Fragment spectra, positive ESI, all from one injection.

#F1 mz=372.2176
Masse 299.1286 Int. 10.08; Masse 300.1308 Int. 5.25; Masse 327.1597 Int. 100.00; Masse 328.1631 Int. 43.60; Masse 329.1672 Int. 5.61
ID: Ion formula probably C22H30NO4+. It comes off at 6.8 min.
Peaks: 299.1286 C18H19O4+ (loss of C4H11N) | 327.1597 C20H23O4+ (loss of C2H7N)

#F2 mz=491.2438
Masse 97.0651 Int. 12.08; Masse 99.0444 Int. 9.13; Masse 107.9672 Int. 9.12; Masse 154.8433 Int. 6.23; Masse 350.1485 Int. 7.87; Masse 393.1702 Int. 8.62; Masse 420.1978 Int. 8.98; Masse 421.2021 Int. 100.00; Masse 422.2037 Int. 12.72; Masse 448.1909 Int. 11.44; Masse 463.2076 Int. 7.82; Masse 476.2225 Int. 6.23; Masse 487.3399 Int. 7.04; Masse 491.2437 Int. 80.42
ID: By mass alone: 99.0444 C5H7O2+, 97.0651 C6H9O+. It comes off at 6.9 min.

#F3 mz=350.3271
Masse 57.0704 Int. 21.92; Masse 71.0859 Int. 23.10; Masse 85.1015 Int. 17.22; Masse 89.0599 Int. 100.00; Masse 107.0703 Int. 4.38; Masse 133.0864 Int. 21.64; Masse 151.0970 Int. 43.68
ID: Tentatively 2-[2-(2-tridecoxyethoxy)ethoxy]ethanol, CCCCCCCCCCCCCOCCOCCOCCO or a related isomer (C19H40O4, [M+NH4]+). Likely class: Organooxygen compounds. It comes off at 6.9 min.
Peaks: 57.0704 C4H9+ | 71.0859 C5H11+ | 85.1015 C6H13+ | 107.0703 C4H11O3+ | 151.0970 C6H15O4+
Structure candidates for C19H40O4 [M+NH4]+, most likely first: 2-[2-(2-tridecoxyethoxy)ethoxy]ethanol, CCCCCCCCCCCCCOCCOCCOCCO: 0.57 | 2-[2-[2-(11-methyldodecoxy)ethoxy]ethoxy]ethanol, CC(C)CCCCCCCCCCOCCOCCOCCO: 0.07 | not listed: 0.36

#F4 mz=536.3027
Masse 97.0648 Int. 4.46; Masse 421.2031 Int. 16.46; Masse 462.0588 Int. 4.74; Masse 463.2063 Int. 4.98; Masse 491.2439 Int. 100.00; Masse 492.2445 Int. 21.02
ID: Losses from the precursor: C2H7N to 491.2439. Tentative formulas, best first: C32H42NO6+ (score 0.21, explains 56%). It comes off at 6.9 min.

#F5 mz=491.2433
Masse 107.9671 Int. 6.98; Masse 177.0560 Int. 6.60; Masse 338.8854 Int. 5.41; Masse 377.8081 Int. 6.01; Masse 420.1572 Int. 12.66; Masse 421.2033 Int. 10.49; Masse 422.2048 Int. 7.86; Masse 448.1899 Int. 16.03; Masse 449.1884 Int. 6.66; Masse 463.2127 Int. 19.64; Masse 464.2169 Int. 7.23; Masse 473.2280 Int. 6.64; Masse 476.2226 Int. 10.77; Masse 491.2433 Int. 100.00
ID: Losses from the precursor: C2H4 to 463.2127. Tentative formulas, best first: C30H35O6+ (score 0.49, explains 45%). It comes off at 6.9 min.

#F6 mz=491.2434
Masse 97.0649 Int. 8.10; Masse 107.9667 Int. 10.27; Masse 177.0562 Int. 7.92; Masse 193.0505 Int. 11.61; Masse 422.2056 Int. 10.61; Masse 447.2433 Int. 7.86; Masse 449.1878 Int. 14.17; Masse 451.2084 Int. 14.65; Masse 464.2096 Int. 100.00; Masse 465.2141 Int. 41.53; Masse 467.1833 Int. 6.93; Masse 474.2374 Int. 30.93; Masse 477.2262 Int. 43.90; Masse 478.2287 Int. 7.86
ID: By mass alone: 97.0649 C6H9O+. It comes off at 6.9 min.

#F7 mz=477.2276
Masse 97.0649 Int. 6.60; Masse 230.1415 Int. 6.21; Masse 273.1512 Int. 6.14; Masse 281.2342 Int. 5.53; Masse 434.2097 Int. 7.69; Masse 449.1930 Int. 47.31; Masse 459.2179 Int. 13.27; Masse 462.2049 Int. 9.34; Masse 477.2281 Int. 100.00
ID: Losses from the precursor: H2O to 459.2179. By mass alone: 97.0649 C6H9O+. It comes off at 7.0 min.

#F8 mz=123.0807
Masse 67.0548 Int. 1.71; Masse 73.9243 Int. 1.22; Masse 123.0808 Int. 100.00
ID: Ion formula C8H11O+; adduct and structure open. A better scan would help confirm this. It comes off at 7.0 min.
Peaks: 67.0548 C5H7+ (loss of C3H4O)

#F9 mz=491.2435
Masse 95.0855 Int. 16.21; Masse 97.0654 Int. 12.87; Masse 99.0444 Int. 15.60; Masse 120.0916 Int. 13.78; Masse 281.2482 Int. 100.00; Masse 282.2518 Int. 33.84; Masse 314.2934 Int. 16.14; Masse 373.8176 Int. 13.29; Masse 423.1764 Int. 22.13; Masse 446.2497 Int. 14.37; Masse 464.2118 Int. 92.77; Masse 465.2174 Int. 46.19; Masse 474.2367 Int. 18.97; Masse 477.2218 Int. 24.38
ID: By mass alone: 99.0444 C5H7O2+, 97.0654 C6H9O+, 95.0855 C7H11+. It comes off at 7.0 min.

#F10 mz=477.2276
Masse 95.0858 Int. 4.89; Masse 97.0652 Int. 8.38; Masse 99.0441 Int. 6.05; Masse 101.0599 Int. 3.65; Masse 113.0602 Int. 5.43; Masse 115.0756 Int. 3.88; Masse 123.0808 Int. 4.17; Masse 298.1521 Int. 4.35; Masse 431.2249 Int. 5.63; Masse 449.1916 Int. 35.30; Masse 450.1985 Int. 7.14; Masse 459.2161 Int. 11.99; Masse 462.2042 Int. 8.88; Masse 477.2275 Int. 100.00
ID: By mass alone: 115.0756 C6H11O2+, 113.0602 C6H9O2+, 101.0599 C5H9O2+, 99.0441 C5H7O2+, 97.0652 C6H9O+, 95.0858 C7H11+. It comes off at 7.1 min.

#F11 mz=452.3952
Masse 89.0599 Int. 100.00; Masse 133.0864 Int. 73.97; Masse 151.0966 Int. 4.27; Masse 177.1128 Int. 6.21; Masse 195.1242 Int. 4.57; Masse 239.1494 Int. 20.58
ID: Likely CCCCCCCCCCCCCCOCCOCCOCCOCCOCCO or a close isomer (C24H50O6, [M+NH4]+). It comes off at 7.1 min.
Peaks: 151.0966 C6H15O4+ | 195.1242 C8H19O5+ | 239.1494 C10H23O6+
Structure candidates for C24H50O6 [M+NH4]+, most likely first: CCCCCCCCCCCCCCOCCOCCOCCOCCOCCO: 0.74 | not listed: 0.26

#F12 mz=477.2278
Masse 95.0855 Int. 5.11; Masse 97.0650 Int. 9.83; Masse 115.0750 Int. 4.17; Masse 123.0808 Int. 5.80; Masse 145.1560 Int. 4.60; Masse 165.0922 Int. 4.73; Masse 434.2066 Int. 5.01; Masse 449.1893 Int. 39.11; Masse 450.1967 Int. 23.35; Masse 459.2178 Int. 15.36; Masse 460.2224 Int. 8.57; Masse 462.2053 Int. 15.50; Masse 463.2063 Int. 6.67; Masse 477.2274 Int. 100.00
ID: Losses from the precursor: H2O to 459.2178. By mass alone: 97.0650 C6H9O+, 95.0855 C7H11+. It comes off at 7.1 min.

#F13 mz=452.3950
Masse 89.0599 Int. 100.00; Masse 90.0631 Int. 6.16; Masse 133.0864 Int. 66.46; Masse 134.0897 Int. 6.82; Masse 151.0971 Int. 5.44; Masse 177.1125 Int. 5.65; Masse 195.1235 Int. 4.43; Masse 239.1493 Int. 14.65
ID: Likely CCCCCCCCCCCCCCOCCOCCOCCOCCOCCO or a close isomer (C24H50O6, [M+NH4]+). Likely class: Organooxygen compounds. It comes off at 7.1 min.
Peaks: 151.0971 C6H15O4+ | 195.1235 C8H19O5+ | 239.1493 C10H23O6+
Structure candidates for C24H50O6 [M+NH4]+, most likely first: CCCCCCCCCCCCCCOCCOCCOCCOCCOCCO: 0.74 | not listed: 0.26

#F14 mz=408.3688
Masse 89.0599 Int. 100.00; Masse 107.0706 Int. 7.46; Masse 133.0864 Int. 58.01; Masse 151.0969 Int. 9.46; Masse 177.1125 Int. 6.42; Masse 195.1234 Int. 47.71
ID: Tentatively 2-[2-[2-(2-tetradecoxyethoxy)ethoxy]ethoxy]ethanol, CCCCCCCCCCCCCCOCCOCCOCCOCCO or a related isomer (C22H46O5, [M+NH4]+). Likely class: Organooxygen compounds. It comes off at 7.1 min.
Peaks: 107.0706 C4H11O3+ | 151.0969 C6H15O4+ | 195.1234 C8H19O5+
Structure candidates for C22H46O5 [M+NH4]+, most likely first: 2-[2-[2-(2-tetradecoxyethoxy)ethoxy]ethoxy]ethanol, CCCCCCCCCCCCCCOCCOCCOCCOCCO: 0.65 | not listed: 0.35

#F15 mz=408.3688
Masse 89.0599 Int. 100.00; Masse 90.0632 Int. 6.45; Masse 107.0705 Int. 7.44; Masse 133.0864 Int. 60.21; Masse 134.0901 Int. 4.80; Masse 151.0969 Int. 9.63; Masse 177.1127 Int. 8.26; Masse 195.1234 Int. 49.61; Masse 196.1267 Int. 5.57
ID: Tentatively 2-[2-[2-(2-tetradecoxyethoxy)ethoxy]ethoxy]ethanol, CCCCCCCCCCCCCCOCCOCCOCCOCCO or a related isomer (C22H46O5, [M+NH4]+). Likely class: Organooxygen compounds. It comes off at 7.1 min.
Peaks: 107.0705 C4H11O3+ | 151.0969 C6H15O4+ | 195.1234 C8H19O5+
Structure candidates for C22H46O5 [M+NH4]+, most likely first: 2-[2-[2-(2-tetradecoxyethoxy)ethoxy]ethoxy]ethanol, CCCCCCCCCCCCCCOCCOCCOCCOCCO: 0.65 | not listed: 0.35

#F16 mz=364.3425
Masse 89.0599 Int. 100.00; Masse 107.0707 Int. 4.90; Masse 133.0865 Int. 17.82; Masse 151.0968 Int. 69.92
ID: Tentatively 2-[2-(2-tetradecoxyethoxy)ethoxy]ethanol, CCCCCCCCCCCCCCOCCOCCOCCO or a related isomer (C20H42O4, [M+NH4]+). It comes off at 7.1 min.
Peaks: 107.0707 C4H11O3+ | 151.0968 C6H15O4+
Structure candidates for C20H42O4 [M+NH4]+, most likely first: 2-[2-(2-tetradecoxyethoxy)ethoxy]ethanol, CCCCCCCCCCCCCCOCCOCCOCCO: 0.59 | not listed: 0.41

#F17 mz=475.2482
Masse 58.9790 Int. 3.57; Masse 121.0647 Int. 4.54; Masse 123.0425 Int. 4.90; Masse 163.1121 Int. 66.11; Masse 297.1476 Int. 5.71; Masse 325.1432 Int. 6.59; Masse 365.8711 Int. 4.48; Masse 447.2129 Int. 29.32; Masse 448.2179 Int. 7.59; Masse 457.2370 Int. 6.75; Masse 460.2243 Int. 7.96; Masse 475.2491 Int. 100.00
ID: Losses from the precursor: H2O to 457.2370. By mass alone: 163.1121 C11H15O+. It comes off at 7.1 min.

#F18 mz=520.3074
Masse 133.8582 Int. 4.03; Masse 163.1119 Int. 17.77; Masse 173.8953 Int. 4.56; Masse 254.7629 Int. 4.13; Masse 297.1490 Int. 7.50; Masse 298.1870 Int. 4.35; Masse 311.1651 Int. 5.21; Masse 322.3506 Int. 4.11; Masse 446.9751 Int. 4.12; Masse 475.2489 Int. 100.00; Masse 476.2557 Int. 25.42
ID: Losses from the precursor: C2H7N to 475.2489. Tentative formulas, best first: C32H42NO5+ (score 0.53, explains 63%). If right, neutral C32H41NO5, [M+H]+. If C32H42NO5+: assigned ions: 475.2489 C30H35O5+, 311.1651 C20H23O3+, 297.1490 C19H21O3+, 163.1119 C11H15O+. It comes off at 7.1 min.

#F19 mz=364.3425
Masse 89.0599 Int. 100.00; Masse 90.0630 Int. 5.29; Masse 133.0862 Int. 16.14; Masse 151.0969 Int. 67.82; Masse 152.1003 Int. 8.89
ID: Tentatively 2-[2-(2-tetradecoxyethoxy)ethoxy]ethanol, CCCCCCCCCCCCCCOCCOCCOCCO or a related isomer (C20H42O4, [M+NH4]+). Likely class: Organooxygen compounds. It comes off at 7.1 min.
Peaks: 151.0969 C6H15O4+
Structure candidates for C20H42O4 [M+NH4]+, most likely first: 2-[2-(2-tetradecoxyethoxy)ethoxy]ethanol, CCCCCCCCCCCCCCOCCOCCOCCO: 0.59 | not listed: 0.41

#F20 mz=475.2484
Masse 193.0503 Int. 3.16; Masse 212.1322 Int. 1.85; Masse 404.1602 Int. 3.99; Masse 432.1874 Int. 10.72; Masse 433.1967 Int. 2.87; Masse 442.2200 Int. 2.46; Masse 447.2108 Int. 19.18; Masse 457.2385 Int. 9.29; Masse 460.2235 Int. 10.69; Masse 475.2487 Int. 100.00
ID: Ion formula probably C30H35O5+. This ion alone may not settle the call. It comes off at 7.2 min.

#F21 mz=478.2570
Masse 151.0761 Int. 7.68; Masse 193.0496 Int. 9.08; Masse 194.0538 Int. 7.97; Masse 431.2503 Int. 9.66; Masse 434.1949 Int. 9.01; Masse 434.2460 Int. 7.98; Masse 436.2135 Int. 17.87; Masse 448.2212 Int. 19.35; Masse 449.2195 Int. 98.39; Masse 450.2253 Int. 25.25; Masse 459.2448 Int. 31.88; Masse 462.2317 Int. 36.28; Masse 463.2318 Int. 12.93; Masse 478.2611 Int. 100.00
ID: By mass alone: 151.0761 C9H11O2+. It comes off at 7.3 min.

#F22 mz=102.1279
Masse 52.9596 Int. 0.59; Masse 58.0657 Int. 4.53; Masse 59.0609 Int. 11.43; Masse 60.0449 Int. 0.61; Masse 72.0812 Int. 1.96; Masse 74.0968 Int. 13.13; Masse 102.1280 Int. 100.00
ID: [M+H]+ of C6H15N; best candidate, uncertain: Triethylamine, CCN(CC)CC. Likely class: Organonitrogen compounds. It comes off at 7.3 min.
Peaks: 58.0657 C3H8N+ (loss of C3H8) | 72.0812 C4H10N+ (loss of C2H6) | 74.0968 C4H12N+ (loss of C2H4) | 102.1280 C6H16N+ (precursor)
Structure candidates for C6H15N [M+H]+, most likely first: Triethylamine, CCN(CC)CC: 0.67 | not listed: 0.33

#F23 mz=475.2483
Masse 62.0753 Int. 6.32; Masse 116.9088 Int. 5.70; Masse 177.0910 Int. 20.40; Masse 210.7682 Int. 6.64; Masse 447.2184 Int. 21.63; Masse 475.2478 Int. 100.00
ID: Ion formula probably C30H35O5+. This ion alone may not settle the call. It comes off at 7.3 min.
Peaks: 177.0910 C11H13O2+ | 447.2184 C28H31O5+ (loss of C2H4) | 475.2478 C30H35O5+ (precursor)

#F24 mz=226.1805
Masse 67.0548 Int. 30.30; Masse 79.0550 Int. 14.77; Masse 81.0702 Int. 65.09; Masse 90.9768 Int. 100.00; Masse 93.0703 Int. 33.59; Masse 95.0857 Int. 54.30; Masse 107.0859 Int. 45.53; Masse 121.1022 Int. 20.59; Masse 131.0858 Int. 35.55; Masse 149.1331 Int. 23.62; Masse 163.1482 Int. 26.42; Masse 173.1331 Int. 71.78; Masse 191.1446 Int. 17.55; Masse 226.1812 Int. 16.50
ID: Ion formula C13H24NO2+; adduct and structure open. It comes off at 7.3 min.
Peaks: 67.0548 C5H7+ | 79.0550 C6H7+ | 81.0702 C6H9+ | 93.0703 C7H9+ | 95.0857 C7H11+ | 107.0859 C8H11+ | 121.1022 C9H13+ | 131.0858 C10H11+ (loss of C3H13NO2) | 149.1331 C11H17+ (loss of C2H7NO2) | 163.1482 C12H19+ (loss of CH5NO2) | 173.1331 C13H17+ (loss of 2 H2O + NH3) | 191.1446 C13H19O+ (loss of H2O + NH3) | 226.1812 C13H24NO2+ (precursor)

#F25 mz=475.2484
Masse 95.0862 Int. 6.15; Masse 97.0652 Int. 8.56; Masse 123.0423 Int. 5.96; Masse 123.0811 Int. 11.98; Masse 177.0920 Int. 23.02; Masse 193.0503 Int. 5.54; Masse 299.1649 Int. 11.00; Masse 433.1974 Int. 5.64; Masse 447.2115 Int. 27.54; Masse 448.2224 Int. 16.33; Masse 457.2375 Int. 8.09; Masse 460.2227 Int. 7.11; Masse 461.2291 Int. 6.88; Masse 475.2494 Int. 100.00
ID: Ion formula probably C30H35O5+. This ion alone may not settle the call. It comes off at 7.3 min.
Peaks: 95.0862 C7H11+ | 97.0652 C6H9O+ | 177.0920 C11H13O2+ | 193.0503 C10H9O4+ | 299.1649 C19H23O3+ | 457.2375 C30H33O4+ (loss of H2O) | 475.2494 C30H35O5+ (precursor)

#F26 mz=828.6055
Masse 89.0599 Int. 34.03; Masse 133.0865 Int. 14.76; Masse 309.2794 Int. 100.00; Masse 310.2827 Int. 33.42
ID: Tentatively CCCCCCCCC=CCCCCCCCC(=O)OCCOCCOCCOCCOCCOCCOCCOCCOCCOCCOCCOCCO or a related isomer (C42H82O14, [M+NH4]+). It comes off at 7.4 min.
Peaks: 89.0599 C4H9O2+ | 133.0865 C6H13O3+ | 309.2794 C20H37O2+
Structure candidates for C42H82O14 [M+NH4]+, most likely first: CCCCCCCCC=CCCCCCCCC(=O)OCCOCCOCCOCCOCCOCCOCCOCCOCCOCCOCCOCCO: 0.68 | not listed: 0.32

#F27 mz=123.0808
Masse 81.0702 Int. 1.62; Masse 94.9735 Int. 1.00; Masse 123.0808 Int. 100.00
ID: Likely formula C8H10O ([M+H]+, ion C8H11O+). A better scan would help confirm this. It comes off at 7.4 min.
Peaks: 81.0702 C6H9+ (loss of C2H2O)
Structure candidates for C8H10O [M+H]+, most likely first: 2,6-Xylenol, Cc1cccc(C)c1O: 0.15 | 2,3-dimethylphenol, Cc1cccc(O)c1C: 0.07 | 3,4-Xylenol, Cc1ccc(O)cc1C: 0.06 | 2-Phenylethanol, OCCc1ccccc1: 0.05 | 2,4-dimethylphenol, Cc1ccc(O)c(C)c1: 0.04 | not listed: 0.63

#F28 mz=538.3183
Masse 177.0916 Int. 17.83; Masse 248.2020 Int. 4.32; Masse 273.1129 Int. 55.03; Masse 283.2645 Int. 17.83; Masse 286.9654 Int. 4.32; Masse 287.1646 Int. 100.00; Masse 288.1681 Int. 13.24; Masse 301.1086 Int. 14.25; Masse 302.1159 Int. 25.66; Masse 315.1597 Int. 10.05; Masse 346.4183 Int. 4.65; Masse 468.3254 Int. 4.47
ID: Tentative formulas, best first: C32H44NO6+ (score 0.43, explains 81%). It comes off at 7.4 min.

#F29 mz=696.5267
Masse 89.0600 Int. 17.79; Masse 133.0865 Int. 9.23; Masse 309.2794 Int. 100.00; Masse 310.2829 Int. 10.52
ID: Tentatively CCCCCCCCC=CCCCCCCCC(=O)OCCOCCOCCOCCOCCOCCOCCOCCOCCO or a related isomer (C36H70O11, [M+NH4]+). It comes off at 7.4 min.
Peaks: 89.0600 C4H9O2+ | 133.0865 C6H13O3+ | 309.2794 C20H37O2+
Structure candidates for C36H70O11 [M+NH4]+, most likely first: CCCCCCCCC=CCCCCCCCC(=O)OCCOCCOCCOCCOCCOCCOCCOCCOCCO: 0.65 | not listed: 0.35

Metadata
Organism or sample type: Homo sapiens
Acquired on: Q Exactive
Study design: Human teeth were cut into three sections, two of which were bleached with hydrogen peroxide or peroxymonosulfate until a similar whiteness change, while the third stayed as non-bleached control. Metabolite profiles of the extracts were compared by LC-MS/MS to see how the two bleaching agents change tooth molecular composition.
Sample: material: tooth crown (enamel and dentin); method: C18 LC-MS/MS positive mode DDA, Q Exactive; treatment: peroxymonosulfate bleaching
Study: phase 3 300 human teeth samples
MassIVE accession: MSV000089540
